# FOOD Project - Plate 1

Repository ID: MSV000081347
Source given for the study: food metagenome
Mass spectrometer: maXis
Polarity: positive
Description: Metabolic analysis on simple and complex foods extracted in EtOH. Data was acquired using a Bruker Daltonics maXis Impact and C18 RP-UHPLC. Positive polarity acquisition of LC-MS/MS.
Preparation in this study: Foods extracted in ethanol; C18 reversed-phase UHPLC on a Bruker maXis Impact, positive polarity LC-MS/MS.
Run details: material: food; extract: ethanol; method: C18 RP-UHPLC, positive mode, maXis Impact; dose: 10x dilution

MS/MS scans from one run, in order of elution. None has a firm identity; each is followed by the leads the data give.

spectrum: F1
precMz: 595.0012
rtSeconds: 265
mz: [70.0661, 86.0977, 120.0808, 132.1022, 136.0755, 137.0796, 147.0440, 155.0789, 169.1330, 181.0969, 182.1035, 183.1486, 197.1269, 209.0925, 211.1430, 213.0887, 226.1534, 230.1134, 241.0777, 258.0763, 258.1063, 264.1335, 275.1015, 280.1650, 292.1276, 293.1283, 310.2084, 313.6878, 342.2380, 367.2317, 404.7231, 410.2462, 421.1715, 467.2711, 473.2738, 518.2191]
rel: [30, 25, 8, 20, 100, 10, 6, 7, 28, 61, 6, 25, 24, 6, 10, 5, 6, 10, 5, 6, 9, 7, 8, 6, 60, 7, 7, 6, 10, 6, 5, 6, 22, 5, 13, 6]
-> Small ions: 120.0808 C8H10N+, 70.0661 C4H8N+. Often a marker: 70.0661 (proline immonium); isomers are possible. No formula scored well. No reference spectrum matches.

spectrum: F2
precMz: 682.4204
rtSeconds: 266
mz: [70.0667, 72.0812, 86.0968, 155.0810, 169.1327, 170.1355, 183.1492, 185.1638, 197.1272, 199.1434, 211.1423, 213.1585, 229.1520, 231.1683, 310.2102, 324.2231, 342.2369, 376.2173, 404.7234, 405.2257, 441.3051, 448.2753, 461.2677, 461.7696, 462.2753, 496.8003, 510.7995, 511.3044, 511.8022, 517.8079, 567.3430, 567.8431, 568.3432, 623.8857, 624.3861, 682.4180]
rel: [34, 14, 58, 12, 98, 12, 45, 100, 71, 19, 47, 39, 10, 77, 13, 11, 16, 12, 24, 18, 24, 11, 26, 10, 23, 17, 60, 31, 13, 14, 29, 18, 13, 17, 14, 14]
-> Small ions: 86.0968 C5H12N+, 72.0812 C4H10N+. Often a marker: 86.0968 (leucine or isoleucine immonium); isomers are possible. No formula scored well. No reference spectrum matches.

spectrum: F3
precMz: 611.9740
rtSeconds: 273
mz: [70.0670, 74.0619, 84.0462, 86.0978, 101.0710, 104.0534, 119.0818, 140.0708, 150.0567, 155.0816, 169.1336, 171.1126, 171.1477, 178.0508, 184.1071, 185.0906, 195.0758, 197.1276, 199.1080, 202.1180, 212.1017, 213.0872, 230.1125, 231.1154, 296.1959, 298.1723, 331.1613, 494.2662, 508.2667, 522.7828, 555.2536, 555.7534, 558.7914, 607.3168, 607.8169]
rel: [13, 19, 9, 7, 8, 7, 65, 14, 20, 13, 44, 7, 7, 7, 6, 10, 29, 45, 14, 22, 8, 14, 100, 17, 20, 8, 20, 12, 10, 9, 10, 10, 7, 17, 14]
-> Small ions: 119.0818 C4H11N2O2+, 101.0710 C4H9N2O+. No formula scored well. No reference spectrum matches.

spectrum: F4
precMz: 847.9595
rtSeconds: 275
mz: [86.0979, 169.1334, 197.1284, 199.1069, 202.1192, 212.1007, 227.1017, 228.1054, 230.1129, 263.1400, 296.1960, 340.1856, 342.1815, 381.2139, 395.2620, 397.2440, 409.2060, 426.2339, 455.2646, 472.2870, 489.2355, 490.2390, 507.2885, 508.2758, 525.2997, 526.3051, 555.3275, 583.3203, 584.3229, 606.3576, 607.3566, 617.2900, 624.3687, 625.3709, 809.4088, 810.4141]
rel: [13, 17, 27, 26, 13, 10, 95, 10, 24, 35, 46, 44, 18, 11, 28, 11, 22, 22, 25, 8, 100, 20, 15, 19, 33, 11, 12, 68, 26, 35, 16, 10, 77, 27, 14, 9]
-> No formula scored well. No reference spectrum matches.

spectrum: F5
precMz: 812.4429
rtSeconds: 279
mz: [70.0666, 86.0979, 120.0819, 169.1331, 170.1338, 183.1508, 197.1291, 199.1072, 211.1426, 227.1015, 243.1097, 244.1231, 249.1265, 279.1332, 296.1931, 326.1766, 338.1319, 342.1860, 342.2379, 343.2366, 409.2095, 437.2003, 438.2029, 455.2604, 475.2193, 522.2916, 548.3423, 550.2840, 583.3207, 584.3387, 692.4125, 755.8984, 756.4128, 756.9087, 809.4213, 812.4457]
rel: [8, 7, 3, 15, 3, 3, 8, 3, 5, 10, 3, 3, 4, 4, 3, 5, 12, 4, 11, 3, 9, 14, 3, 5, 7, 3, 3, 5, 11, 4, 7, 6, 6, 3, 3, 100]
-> Small ions: 120.0819 C8H10N+. Often a marker: 120.0819 (phenylalanine immonium); isomers are possible. No formula scored well. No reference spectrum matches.

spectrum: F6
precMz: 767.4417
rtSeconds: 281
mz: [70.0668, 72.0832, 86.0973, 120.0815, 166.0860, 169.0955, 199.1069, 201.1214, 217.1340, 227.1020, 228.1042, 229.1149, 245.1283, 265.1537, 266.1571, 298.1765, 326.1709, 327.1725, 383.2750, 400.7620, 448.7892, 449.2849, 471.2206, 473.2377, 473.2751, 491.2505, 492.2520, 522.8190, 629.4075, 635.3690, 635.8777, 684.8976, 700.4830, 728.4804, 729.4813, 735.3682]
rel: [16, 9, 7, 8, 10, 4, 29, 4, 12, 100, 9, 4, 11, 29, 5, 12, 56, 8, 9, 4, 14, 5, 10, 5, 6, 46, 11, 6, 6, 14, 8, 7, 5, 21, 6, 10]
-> Small ions: 120.0815 C8H10N+, 86.0973 C5H12N+. No formula scored well. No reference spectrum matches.

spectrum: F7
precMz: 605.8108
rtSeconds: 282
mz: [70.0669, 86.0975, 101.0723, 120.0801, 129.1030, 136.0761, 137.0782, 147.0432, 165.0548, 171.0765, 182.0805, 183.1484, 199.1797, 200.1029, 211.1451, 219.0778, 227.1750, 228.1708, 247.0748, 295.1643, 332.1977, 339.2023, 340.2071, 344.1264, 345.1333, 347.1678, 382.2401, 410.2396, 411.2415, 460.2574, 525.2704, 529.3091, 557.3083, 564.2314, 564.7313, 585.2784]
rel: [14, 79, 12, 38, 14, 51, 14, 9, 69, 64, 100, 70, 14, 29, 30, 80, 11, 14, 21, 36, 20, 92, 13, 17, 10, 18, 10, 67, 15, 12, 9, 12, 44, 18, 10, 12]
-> Small ions: 129.1030 C6H13N2O+, 86.0975 C5H12N+. Often a marker: 86.0975 (leucine or isoleucine immonium); isomers are possible. No formula scored well. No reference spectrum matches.

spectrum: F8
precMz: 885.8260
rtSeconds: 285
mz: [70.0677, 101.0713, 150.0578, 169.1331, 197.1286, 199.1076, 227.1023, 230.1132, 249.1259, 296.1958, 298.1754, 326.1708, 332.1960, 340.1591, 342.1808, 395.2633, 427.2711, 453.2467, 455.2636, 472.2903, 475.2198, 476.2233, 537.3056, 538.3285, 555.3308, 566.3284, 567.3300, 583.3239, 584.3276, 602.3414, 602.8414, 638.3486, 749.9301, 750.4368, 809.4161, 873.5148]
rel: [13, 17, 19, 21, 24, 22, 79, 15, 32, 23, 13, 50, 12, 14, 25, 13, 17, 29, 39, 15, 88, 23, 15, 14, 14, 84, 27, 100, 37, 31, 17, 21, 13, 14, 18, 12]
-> Small ions: 101.0713 C4H9N2O+. No formula scored well. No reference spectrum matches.
